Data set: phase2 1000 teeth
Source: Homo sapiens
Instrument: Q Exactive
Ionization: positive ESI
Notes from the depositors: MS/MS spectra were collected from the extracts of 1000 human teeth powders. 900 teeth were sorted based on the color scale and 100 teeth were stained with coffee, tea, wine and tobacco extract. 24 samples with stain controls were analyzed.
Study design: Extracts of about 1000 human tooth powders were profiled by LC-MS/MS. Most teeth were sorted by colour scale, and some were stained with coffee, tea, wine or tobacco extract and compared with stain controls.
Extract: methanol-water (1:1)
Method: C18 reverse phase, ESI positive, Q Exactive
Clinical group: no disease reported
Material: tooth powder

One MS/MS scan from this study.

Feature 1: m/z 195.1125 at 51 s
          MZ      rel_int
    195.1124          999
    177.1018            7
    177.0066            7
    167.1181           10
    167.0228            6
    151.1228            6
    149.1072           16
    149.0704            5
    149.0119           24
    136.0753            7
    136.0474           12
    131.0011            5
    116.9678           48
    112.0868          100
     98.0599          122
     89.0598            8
Best ion formula, uncertain: C10H15N2O2+.
